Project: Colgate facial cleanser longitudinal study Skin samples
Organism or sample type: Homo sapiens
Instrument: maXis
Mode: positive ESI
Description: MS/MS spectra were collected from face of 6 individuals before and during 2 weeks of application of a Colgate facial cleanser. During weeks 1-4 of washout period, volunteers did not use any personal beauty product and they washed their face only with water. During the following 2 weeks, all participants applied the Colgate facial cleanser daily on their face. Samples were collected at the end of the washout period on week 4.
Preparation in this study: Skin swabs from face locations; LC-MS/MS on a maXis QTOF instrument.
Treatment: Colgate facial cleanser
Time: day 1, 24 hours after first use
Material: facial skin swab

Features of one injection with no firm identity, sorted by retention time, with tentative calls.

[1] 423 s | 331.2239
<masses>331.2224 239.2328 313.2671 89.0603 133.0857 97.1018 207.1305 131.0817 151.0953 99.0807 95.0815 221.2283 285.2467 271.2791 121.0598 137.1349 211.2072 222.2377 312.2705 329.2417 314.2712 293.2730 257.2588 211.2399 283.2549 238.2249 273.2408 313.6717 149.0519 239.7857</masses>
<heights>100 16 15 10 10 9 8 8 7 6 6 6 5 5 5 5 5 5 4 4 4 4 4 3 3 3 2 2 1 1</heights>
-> Tentative composition C19H32NaO3+. Another ion of the same compound would help confirm this.

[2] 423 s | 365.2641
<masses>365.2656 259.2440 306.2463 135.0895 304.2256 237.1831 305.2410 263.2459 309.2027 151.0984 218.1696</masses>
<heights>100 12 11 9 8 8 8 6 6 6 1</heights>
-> Tentative composition C20H38NaO4+. A better scan would help confirm this.

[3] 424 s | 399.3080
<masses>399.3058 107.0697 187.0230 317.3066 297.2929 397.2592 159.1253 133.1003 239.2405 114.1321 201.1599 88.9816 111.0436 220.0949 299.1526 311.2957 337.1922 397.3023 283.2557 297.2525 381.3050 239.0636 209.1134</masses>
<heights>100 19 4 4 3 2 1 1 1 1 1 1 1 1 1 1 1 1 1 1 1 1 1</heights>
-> Ion C21H44NaO5+, likely [M+Na]+ of C21H44O5; structure open. Another ion of the same compound would help confirm this. Confidence 0.89.
Peak assignments: 399.3058 = C21H44NaO5+ precursor; 317.3066 = C19H41O3+; 311.2957 = C20H39O2+; 133.1003 = C10H13+; 111.0436 = C6H7O2+; 107.0697 = C4H11O3+

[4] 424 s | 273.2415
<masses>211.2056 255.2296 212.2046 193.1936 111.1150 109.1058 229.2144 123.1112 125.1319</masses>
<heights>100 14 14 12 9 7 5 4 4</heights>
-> The ion is C16H33O3+. A better scan would help confirm this. Confidence 0.93.
Structure candidates for C16H32O3 [M+H]+, most likely first: hydroxyhexadecanoate, CCCCCCCCCCCCCCC(O)C(=O)O: 0.22; 10-(1,3-dioxolan-2-yl)-4-ethyl-8-methyldecan-1-ol, CCC(CCCO)CCCC(C)CCC1OCCO1: 0.06; Jalapinolic acid, CCCCCC(O)CCCCCCCCCC(=O)O: 0.04; other: 0.68
Peak assignments: 255.2296 = C16H31O2+; 229.2144 = C14H29O2+; 211.2056 = C14H27O+; 193.1936 = C14H25+; 125.1319 = C9H17+

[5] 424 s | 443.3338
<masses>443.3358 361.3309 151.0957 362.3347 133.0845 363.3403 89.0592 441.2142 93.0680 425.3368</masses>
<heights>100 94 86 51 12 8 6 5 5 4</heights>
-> Ion C23H48NaO6+, likely [M+Na]+ of C23H48O6; structure open. Another ion of the same compound would help confirm this. Confidence 0.73.
Peak assignments: 443.3358 = C23H48NaO6+ precursor; 361.3309 = C21H45O4+; 151.0957 = C6H15O4+

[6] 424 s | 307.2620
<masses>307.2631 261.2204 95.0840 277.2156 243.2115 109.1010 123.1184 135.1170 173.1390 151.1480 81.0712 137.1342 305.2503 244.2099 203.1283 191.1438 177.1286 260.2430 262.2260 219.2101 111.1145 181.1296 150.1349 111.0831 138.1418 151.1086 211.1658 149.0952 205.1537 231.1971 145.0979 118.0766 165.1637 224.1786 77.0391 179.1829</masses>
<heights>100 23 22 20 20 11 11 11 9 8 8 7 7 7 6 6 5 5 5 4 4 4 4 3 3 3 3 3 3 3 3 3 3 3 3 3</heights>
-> A weak lead: FA 18:3 ethyl ester, C20H34O2, [M+H]+.

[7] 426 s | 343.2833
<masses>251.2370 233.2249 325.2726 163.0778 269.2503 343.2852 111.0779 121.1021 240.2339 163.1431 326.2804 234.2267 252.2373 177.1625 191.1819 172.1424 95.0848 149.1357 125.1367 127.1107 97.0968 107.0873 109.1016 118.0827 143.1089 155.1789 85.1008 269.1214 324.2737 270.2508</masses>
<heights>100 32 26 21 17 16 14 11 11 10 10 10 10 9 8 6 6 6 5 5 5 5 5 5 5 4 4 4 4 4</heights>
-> A weak lead: MG 17:1, C20H38O4, [M+H]+. A better scan would help confirm this. Confidence 0.54.
Peak assignments: 343.2852 = C20H39O4+ precursor; 325.2726 = C20H37O3+; 251.2370 = C17H31O+; 233.2249 = C17H29+; 177.1625 = C13H21+; 155.1789 = C11H23+; 127.1107 = C8H15O+; 121.1021 = C9H13+; 109.1016 = C8H13+; 95.0848 = C7H11+; 85.1008 = C6H13+

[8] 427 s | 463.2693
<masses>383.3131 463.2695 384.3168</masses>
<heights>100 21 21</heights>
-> Likely 2-[2-(2-pentadecoxyethoxy)ethoxy]ethyl hydrogen sulfate, CCCCCCCCCCCCCCCOCCOCCOCCOS(=O)(=O)O or a close isomer (C21H44O7S, [M+Na]+). Class: Organic sulfuric acids and derivatives. Confidence 0.71.
Structure candidates for C21H44O7S [M+Na]+, most likely first: 2-[2-(2-pentadecoxyethoxy)ethoxy]ethyl hydrogen sulfate, CCCCCCCCCCCCCCCOCCOCCOCCOS(=O)(=O)O: 0.71; other: 0.29
Peak assignments: 463.2695 = C21H44NaO7S+ precursor; 383.3131 = C21H44NaO4+

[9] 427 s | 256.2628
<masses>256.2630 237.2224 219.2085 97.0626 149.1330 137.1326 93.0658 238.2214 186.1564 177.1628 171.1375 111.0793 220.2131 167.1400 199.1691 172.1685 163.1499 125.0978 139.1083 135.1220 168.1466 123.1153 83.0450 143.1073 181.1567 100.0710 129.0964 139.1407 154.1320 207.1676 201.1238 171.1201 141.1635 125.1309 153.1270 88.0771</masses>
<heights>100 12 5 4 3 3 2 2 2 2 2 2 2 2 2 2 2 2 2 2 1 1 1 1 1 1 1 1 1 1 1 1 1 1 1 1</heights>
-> Tentative composition C16H34NO+.

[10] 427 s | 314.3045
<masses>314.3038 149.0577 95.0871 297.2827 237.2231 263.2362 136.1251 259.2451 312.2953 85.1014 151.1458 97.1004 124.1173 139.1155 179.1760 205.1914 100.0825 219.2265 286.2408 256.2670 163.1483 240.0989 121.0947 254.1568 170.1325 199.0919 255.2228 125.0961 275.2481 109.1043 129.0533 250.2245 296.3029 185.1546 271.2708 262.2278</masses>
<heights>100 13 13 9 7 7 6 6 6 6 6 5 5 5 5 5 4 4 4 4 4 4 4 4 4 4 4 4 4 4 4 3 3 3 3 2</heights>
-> Tentative composition C19H40NO2+.

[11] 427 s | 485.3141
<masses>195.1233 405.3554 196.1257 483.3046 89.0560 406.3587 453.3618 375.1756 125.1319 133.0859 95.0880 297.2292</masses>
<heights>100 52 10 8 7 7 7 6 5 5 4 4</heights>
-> Tentatively CCCCCCCCCCCCCCCOCCOCCOCCOCCOS(=O)(=O)O or a related isomer (C23H48O8S, [M+H]+). Class: Organic sulfuric acids and derivatives. Another ion of the same compound would help confirm this. Confidence 0.58.
Peak assignments: 405.3554 = C23H49O5+; 195.1233 = C8H19O5+; 133.0859 = C6H13O3+; 125.1319 = C9H17+

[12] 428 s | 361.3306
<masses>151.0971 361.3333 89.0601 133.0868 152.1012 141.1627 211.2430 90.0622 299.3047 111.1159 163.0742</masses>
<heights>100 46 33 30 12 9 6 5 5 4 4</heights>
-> Tentatively 2-[2-(2-pentadecoxyethoxy)ethoxy]ethanol, CCCCCCCCCCCCCCCOCCOCCOCCO or a related isomer (C21H44O4, [M+H]+). Class: Organooxygen compounds. Confidence 0.64.
Structure candidates for C21H44O4 [M+H]+, most likely first: 2-[2-(2-pentadecoxyethoxy)ethoxy]ethanol, CCCCCCCCCCCCCCCOCCOCCOCCO: 0.64; other: 0.36
Peak assignments: 361.3333 = C21H45O4+ precursor; 211.2430 = C15H31+; 151.0971 = C6H15O4+; 141.1627 = C10H21+; 111.1159 = C8H15+

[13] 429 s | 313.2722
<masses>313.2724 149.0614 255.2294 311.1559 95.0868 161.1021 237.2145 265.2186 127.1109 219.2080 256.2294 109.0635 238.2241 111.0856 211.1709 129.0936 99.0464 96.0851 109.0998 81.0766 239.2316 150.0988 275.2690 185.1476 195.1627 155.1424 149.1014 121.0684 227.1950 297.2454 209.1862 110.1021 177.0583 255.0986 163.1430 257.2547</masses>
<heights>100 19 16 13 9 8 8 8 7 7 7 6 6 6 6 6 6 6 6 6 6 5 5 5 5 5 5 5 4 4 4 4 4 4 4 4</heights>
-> Tentative composition C19H37O3+. A better scan would help confirm this.

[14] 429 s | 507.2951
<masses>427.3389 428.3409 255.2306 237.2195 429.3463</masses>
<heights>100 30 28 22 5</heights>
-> Tentatively CCCCCCCCCCCCCCCOCCOCCOCCOCCOS(=O)(=O)O or a related isomer (C23H48O8S, [M+Na]+). Class: Organic sulfuric acids and derivatives. Confidence 0.64.
Structure candidates for C23H48O8S [M+Na]+, most likely first: CCCCCCCCCCCCCCCOCCOCCOCCOCCOS(=O)(=O)O: 0.64; other: 0.36
Peak assignments: 427.3389 = C23H48NaO5+; 255.2306 = C16H31O2+

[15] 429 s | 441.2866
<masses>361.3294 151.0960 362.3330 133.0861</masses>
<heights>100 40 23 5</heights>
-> Tentatively 2-[2-(2-pentadecoxyethoxy)ethoxy]ethyl hydrogen sulfate, CCCCCCCCCCCCCCCOCCOCCOCCOS(=O)(=O)O or a related isomer (C21H44O7S, [M+H]+). Class: Organic sulfuric acids and derivatives. Confidence 0.63.
Structure candidates for C21H44O7S [M+H]+, most likely first: 2-[2-(2-pentadecoxyethoxy)ethoxy]ethyl hydrogen sulfate, CCCCCCCCCCCCCCCOCCOCCOCCOS(=O)(=O)O: 0.63; other: 0.37
Peak assignments: 361.3294 = C21H45O4+; 151.0960 = C6H15O4+; 133.0861 = C6H13O3+

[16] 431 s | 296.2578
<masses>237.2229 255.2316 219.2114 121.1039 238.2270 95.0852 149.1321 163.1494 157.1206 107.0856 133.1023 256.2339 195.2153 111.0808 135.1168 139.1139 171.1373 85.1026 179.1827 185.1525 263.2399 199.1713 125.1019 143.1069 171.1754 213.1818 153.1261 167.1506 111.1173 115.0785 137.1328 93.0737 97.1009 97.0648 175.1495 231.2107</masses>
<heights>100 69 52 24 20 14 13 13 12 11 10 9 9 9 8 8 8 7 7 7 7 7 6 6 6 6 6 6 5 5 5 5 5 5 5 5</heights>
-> Tentative composition C18H34NO2+. A better scan would help confirm this. Confidence 0.82.
Peak assignments: 255.2316 = C16H31O2+; 237.2229 = C16H29O+; 231.2107 = C17H27+; 219.2114 = C16H27+; 185.1525 = C11H21O2+; 171.1754 = C11H23O+; 171.1373 = C10H19O2+; 153.1261 = C10H17O+; 149.1321 = C11H17+; 143.1069 = C8H15O2+; 137.1328 = C10H17+; 135.1168 = C10H15+; 133.1023 = C10H13+; 111.1173 = C8H15+; 111.0808 = C7H11O+; 107.0856 = C8H11+; 97.1009 = C7H13+; 97.0648 = C6H9O+; 95.0852 = C7H11+
